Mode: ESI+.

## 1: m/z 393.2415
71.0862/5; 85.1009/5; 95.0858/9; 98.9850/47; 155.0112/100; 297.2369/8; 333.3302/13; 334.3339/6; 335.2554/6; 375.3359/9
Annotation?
Ion formula C19H38O6P+; adduct and structure open. Likely class: Glycerophospholipids. This scan alone may not settle the call. (p = 0.93). Retention 7.1 min.
Annotated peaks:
  m/z 155.0112 C3H8O5P+
  m/z 98.9850 H4O4P+
  m/z 95.0858 C7H11+
  m/z 85.1009 C6H13+
  m/z 71.0862 C5H11+

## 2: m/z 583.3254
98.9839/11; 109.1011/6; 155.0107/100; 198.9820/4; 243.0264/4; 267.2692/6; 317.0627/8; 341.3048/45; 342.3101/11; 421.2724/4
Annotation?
Probably LPI 18:0, C27H53O12P, as [M+H-H2O]+. (p = 0.77). Retention 7.1 min.
Annotated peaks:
  m/z 421.2724 C21H42O6P+
  m/z 341.3048 C21H41O3+
  m/z 267.2692 C18H35O+
  m/z 243.0264 C6H12O8P+
  m/z 155.0107 C3H8O5P+
  m/z 109.1011 C8H13+
  m/z 98.9839 H4O4P+

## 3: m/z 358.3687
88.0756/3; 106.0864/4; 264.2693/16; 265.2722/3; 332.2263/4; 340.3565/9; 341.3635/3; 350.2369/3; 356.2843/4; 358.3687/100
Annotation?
Best ion formula, uncertain: C22H48NO2+. Retention 7.1 min.

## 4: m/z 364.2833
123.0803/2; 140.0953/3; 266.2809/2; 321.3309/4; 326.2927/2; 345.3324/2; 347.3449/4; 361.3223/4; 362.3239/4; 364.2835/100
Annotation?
Ion formula C20H39NNaO3+; adduct and structure open. This ion alone may not settle the call. Retention 7.1 min.

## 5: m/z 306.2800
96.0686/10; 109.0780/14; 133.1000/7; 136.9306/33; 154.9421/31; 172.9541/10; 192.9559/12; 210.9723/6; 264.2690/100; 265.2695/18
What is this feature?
Best ion formula, uncertain: C20H36NO+. Much of the strong signal is not assigned to this ion. Retention 7.2 min.

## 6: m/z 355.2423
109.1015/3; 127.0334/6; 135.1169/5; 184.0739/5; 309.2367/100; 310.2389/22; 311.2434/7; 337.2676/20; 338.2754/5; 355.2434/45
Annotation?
Ranked ion formulas (unconfirmed): C19H35N2O2S+ (49% of fragment height). Precursor loses CH2O2 to 309.2367. Retention 7.2 min.

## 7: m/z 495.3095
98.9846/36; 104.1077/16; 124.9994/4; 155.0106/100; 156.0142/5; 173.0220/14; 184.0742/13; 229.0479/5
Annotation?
Tentatively the lipid LPG O-18:2 (C24H47O8P, [M+H]+). (p = 0.57). Retention 7.2 min.
Annotated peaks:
  m/z 229.0479 C6H14O7P+
  m/z 184.0742 C9H12O4+•
  m/z 173.0220 C3H10O6P+
  m/z 155.0106 C3H8O5P+
  m/z 124.9994 C2H6O4P+
  m/z 98.9846 H4O4P+

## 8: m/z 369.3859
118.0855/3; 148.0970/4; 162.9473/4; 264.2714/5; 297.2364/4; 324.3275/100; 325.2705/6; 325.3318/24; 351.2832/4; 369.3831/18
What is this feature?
[M+H]+ of C23H48N2O; probably Stearamidopropyl dimethylamine, CCCCCCCCCCCCCCCCCC(=O)NCCCN(C)C or a near isomer. Likely class: Fatty Acyls. This scan alone may not settle the call. (p = 0.73). Retention 7.2 min.
Candidates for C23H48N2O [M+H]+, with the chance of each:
  0.73 Stearamidopropyl dimethylamine, CCCCCCCCCCCCCCCCCC(=O)NCCCN(C)C
  0.27 other
Annotated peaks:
  m/z 369.3831 precursor
  m/z 324.3275 C21H42NO+ loss of C2H7N

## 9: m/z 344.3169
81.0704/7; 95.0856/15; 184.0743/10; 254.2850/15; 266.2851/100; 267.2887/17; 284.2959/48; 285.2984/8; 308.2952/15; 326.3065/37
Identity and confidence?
Tentatively the lipid Cer 20:0;O2 (C20H41NO3, [M+H]+). (p = 0.69). Retention 7.3 min.
Annotated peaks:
  m/z 326.3065 C20H40NO2+ loss of H2O
  m/z 308.2952 C20H38NO+ loss of 2 H2O
  m/z 284.2959 C18H38NO+ loss of C2H4O2
  m/z 266.2851 C18H36N+ loss of C2H6O3
  m/z 254.2850 C17H36N+ loss of C3H6O3
  m/z 95.0856 C7H11+
  m/z 81.0704 C6H9+

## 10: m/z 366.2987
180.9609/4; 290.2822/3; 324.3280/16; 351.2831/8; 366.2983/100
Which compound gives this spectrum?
Ion formula C20H41NNaO3+; adduct and structure open. This ion alone may not settle the call. Retention 7.3 min.

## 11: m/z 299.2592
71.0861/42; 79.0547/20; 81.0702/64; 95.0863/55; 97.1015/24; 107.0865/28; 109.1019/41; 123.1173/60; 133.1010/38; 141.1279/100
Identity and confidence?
[M+H]+ of C18H34O3; best candidate, uncertain: 10-Oxooctadecanoic acid, CCCCCCCCC(=O)CCCCCCCCC(=O)O. Likely class: Fatty Acyls. (p = 0.65). Retention 7.4 min.
Candidates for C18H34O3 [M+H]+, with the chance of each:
  0.65 10-Oxooctadecanoic acid, CCCCCCCCC(=O)CCCCCCCCC(=O)O
  0.35 other
Annotated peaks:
  m/z 141.1279 C9H17O+
  m/z 133.1010 C10H13+
  m/z 123.1173 C9H15+
  m/z 109.1019 C8H13+
  m/z 107.0865 C8H11+
  m/z 97.1015 C7H13+
  m/z 95.0863 C7H11+
  m/z 81.0702 C6H9+
  m/z 79.0547 C6H7+
  m/z 71.0861 C5H11+

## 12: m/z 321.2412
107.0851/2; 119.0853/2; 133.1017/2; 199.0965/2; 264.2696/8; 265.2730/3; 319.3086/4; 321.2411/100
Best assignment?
Ion formula C18H34NaO3+; adduct and structure open. This ion alone may not settle the call. Retention 7.4 min.

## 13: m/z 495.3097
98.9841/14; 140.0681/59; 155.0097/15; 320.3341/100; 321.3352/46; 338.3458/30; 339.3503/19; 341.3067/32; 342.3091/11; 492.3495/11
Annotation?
Best ion formula, uncertain: C24H48O8P+. This ion alone may not settle the call. Much of the strong signal is not assigned to this ion. Retention 7.6 min.

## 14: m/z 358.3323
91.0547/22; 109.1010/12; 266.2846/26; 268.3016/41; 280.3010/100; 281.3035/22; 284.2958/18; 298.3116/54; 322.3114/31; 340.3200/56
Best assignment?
Probably Cer 21:0;O2, C21H43NO3, as [M+H]+. (p = 0.71). Retention 7.6 min.
Annotated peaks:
  m/z 322.3114 C21H40NO+ loss of 2 H2O
  m/z 298.3116 C19H40NO+ loss of C2H4O2
  m/z 284.2958 C18H38NO+ loss of C3H6O2
  m/z 280.3010 C19H38N+ loss of C2H6O3
  m/z 268.3016 C18H38N+ loss of C3H6O3
  m/z 266.2846 C18H36N+ loss of C3H8O3
  m/z 109.1010 C8H13+
  m/z 91.0547 C7H7+

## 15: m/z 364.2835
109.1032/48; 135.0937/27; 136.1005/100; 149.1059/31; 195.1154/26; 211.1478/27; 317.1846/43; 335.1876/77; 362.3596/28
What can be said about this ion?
Ion formula C20H39NNaO3+; adduct and structure open. This ion alone may not settle the call. Retention 7.7 min.

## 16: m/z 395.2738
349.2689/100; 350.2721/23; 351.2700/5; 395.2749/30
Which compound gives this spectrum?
Ranked ion formulas (unconfirmed): C22H39N2O2S+ (46% of fragment height). Precursor loses CH2O2 to 349.2689. Retention 7.8 min.

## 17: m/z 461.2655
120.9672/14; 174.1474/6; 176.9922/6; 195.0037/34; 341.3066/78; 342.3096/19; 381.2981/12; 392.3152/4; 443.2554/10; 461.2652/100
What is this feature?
Ion formula C21H43NaO7P+; adduct and structure open. Retention 7.8 min.

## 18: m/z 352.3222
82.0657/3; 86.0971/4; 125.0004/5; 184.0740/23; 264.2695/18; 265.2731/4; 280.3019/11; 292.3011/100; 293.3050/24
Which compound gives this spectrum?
Tentatively the lipid Cer 22:1;O2 (C22H43NO3, [M+H-H2O]+). (p = 0.67). Retention 7.8 min.
Annotated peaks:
  m/z 292.3011 C20H38N+ loss of C2H4O2
  m/z 280.3019 C19H38N+ loss of C3H4O2
  m/z 264.2695 C18H34N+ loss of C4H8O2
  m/z 86.0971 C5H12N+

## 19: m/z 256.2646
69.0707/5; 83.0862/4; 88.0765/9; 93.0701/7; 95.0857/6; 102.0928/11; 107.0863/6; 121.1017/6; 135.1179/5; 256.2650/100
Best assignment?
Likely formula C16H33NO ([M+H]+, ion C16H34NO+). Likely class: Fatty Acyls. (p = 0.99). Retention 7.9 min.
Candidates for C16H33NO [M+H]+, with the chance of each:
  0.20 Palmitamide, CCCCCCCCCCCCCCCC(N)=O
  0.05 amylamine-C11:0, CCCCCCCCCCC(=O)NCCCCC
  0.75 other
Annotated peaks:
  m/z 256.2650 precursor
  m/z 135.1179 C10H15+
  m/z 121.1017 C9H13+
  m/z 107.0863 C8H11+
  m/z 95.0857 C7H11+
  m/z 93.0701 C7H9+
  m/z 88.0765 C4H10NO+
  m/z 83.0862 C6H11+
  m/z 69.0707 C5H9+

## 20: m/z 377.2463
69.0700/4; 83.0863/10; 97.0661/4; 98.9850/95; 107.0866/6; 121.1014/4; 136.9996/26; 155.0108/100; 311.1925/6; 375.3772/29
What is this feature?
Best ion formula, uncertain: C19H38O5P+. (p = 0.53). Retention 7.9 min.
Annotated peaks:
  m/z 155.0108 C3H8O5P+
  m/z 136.9996 C3H6O4P+
  m/z 121.1014 C9H13+
  m/z 107.0866 C8H11+
  m/z 98.9850 H4O4P+
  m/z 83.0863 C6H11+
  m/z 69.0700 C5H9+

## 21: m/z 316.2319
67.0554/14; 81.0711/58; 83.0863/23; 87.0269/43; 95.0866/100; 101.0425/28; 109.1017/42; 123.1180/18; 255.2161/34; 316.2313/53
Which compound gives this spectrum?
Best ion formula, uncertain: C17H34NO2S+. (p = 0.64). Retention 8.0 min.
Annotated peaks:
  m/z 316.2313 precursor
  m/z 255.2161 C16H31S+ loss of CH3NO2
  m/z 123.1180 C9H15+
  m/z 109.1017 C8H13+
  m/z 101.0425 C5H9S+
  m/z 95.0866 C7H11+
  m/z 87.0269 C4H7S+
  m/z 83.0863 C6H11+
  m/z 81.0711 C6H9+
  m/z 67.0554 C5H7+

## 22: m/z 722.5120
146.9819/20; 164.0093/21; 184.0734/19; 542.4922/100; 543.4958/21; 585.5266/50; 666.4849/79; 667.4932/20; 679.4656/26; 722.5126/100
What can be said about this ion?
Best ion formula, uncertain: C39H74NNaO7P+. Likely class: Glycerophospholipids. This scan alone may not settle the call. (p = 0.84). Retention 8.0 min.
Annotated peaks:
  m/z 722.5126 precursor
  m/z 666.4849 C36H70NNaO6P+ loss of C3H4O
  m/z 542.4922 C34H65NNaO2+
  m/z 164.0093 C2H8NNaO4P+
  m/z 146.9819 C2H5NaO4P+

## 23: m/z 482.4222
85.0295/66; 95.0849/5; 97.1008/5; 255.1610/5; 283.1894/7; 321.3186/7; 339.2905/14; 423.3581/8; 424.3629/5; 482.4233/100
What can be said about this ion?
Best ion formula, uncertain: C29H56NO4+. This scan alone may not settle the call. (p = 0.75). Retention 8.0 min.
Annotated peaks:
  m/z 482.4233 precursor
  m/z 339.2905 C21H39O3+
  m/z 255.1610 C14H23O4+
  m/z 97.1008 C7H13+
  m/z 95.0849 C7H11+
  m/z 85.0295 C4H5O2+

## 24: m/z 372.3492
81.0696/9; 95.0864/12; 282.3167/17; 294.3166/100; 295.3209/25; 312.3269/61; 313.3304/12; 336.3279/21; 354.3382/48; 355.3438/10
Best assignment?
Tentatively the lipid Cer 22:0;O2 (C22H45NO3, [M+H]+). (p = 0.63). Retention 8.0 min.
Annotated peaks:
  m/z 354.3382 C22H44NO2+ loss of H2O
  m/z 336.3279 C22H42NO+ loss of 2 H2O
  m/z 312.3269 C20H42NO+ loss of C2H4O2
  m/z 294.3166 C20H40N+ loss of C2H6O3
  m/z 282.3167 C19H40N+ loss of C3H6O3
  m/z 95.0864 C7H11+
  m/z 81.0696 C6H9+

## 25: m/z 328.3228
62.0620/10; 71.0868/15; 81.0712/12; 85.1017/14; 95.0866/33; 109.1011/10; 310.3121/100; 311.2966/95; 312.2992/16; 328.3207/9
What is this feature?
[M+H]+ of C20H41NO2; probably NAE 18:0, CCCCCCCCCCCCCCCCCC(=O)NCCO or a near isomer. Likely class: Organonitrogen compounds. (p = 0.80). Retention 8.2 min.
Candidates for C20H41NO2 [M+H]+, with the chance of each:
  0.80 NAE 18:0, CCCCCCCCCCCCCCCCCC(=O)NCCO
  0.20 other
Annotated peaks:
  m/z 328.3207 precursor
  m/z 311.2966 C20H39O2+ loss of NH3
  m/z 310.3121 C20H40NO+ loss of H2O
  m/z 109.1011 C8H13+
  m/z 95.0866 C7H11+
  m/z 85.1017 C6H13+
  m/z 71.0868 C5H11+

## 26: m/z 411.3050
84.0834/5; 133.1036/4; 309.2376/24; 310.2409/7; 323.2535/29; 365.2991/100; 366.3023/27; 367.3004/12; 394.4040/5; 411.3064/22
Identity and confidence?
Ranked ion formulas (unconfirmed): C23H43N2O2S+ (41% of fragment height). Precursor loses CH2O2 to 365.2991. Retention 8.2 min.

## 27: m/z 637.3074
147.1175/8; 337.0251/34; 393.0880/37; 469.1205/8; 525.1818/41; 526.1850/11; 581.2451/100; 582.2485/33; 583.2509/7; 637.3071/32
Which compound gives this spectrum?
Best ion formula, uncertain: C33H51O8P2+. (p = 0.58). Retention 8.3 min.
Candidates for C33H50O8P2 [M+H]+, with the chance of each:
  0.47 CC(C)(C)c1ccc(OP2(=O)OCC3(CO2)COP(=O)(Oc2ccc(C(C)(C)C)cc2C(C)(C)C)OC3)c(C(C)(C)C)c1
  0.53 other
Annotated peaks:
  m/z 637.3071 precursor
  m/z 581.2451 C29H43O8P2+ loss of C4H8
  m/z 525.1818 C25H35O8P2+
  m/z 469.1205 C21H27O8P2+
  m/z 393.0880 C15H23O8P2+
  m/z 337.0251 C11H15O8P2+
  m/z 147.1175 C11H15+

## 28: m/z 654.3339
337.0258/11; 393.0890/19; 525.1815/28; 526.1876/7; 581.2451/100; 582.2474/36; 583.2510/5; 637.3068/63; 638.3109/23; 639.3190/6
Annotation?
Best ion formula, uncertain: C33H54NO8P2+. The call may need more than this one scan. (p = 0.65). Retention 8.3 min.
Candidates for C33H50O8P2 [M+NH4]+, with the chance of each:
  0.30 CC(C)(C)c1ccc(OP2(=O)OCC3(CO2)COP(=O)(Oc2ccc(C(C)(C)C)cc2C(C)(C)C)OC3)c(C(C)(C)C)c1
  0.70 other
Annotated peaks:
  m/z 637.3068 C33H51O8P2+ loss of NH3
  m/z 581.2451 C29H43O8P2+ loss of C4H11N
  m/z 525.1815 C25H35O8P2+
  m/z 393.0890 C15H23O8P2+

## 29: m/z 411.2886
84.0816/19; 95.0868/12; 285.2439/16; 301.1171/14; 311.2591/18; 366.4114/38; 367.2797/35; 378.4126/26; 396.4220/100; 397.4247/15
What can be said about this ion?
By mass alone: 84.0816 C5H10N+. Often a marker: 84.0816 (lysine or pipecolate immonium); isomers are possible. Retention 8.5 min.

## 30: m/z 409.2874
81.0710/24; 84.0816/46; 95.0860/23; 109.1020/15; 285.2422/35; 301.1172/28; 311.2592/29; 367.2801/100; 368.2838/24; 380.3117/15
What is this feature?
By mass alone: 109.1020 C8H13+, 95.0860 C7H11+, 84.0816 C5H10N+. Often a marker: 84.0816 (lysine or pipecolate immonium); isomers are possible. Retention 8.5 min.

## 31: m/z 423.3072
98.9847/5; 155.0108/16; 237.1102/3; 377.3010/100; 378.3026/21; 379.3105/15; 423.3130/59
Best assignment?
Ranked ion formulas (unconfirmed): C20H43N2O7+ (38% of fragment height). Precursor loses CH2O2 to 377.3010. Retention 8.6 min.

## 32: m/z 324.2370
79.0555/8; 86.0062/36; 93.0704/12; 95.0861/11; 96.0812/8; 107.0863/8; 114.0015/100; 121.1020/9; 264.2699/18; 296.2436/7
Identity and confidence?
Ranked ion formulas (unconfirmed): C19H34NOS+ (71% of fragment height). Top candidate: [M+H]+ of C19H33NOS. Under C19H34NOS+: assigned ions: 264.2699 C18H34N+, 121.1020 C9H13+, 114.0015 C4H4NOS+, 107.0863 C8H11+, 96.0812 C6H10N+, 95.0861 C7H11+, 93.0704 C7H9+, 86.0062 C3H4NS+. Retention 8.7 min.

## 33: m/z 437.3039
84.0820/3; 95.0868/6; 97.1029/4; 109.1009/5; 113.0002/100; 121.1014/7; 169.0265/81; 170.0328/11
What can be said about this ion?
Likely formula C22H45O6P ([M+H]+, ion C22H46O6P+). (p = 0.73). Retention 8.8 min.
Candidates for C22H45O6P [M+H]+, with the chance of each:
  0.14 CCCCCCCCC=CCCCCCCCCOCC(O)COP(=O)(O)OC (in silico)
  0.03 CCCCCCCCCCCCCCCCCC1OCC(COP(=O)(O)OC)O1 (in silico)
  0.83 other
Annotated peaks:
  m/z 169.0265 C4H10O5P+
  m/z 121.1014 C9H13+
  m/z 113.0002 CH6O4P+
  m/z 109.1009 C8H13+
  m/z 95.0868 C7H11+

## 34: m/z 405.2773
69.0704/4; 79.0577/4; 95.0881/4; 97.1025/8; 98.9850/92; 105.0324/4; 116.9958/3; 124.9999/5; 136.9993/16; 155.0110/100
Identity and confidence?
Best ion formula, uncertain: C21H42O5P+. (p = 0.60). Retention 8.8 min.
Candidates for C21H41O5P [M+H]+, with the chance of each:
  0.18 1-o-(9z-octadecenyl)-glycero-2,3-cyclic-phosphate, CCCCCCCCC=CCCCCCCCCOCC1COP(=O)(O)O1
  0.82 other
Annotated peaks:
  m/z 155.0110 C3H8O5P+
  m/z 124.9999 C2H6O4P+
  m/z 98.9850 H4O4P+
  m/z 97.1025 C7H13+

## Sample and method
Species: Homo sapiens
Acquired on: maXis
Preparation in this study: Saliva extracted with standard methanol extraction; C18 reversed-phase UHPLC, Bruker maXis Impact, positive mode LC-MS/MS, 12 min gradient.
Sample: treatment: before tooth brushing; time: time point 1; extract: methanol; material: saliva
Project: SEED - Saliva Metabolomics
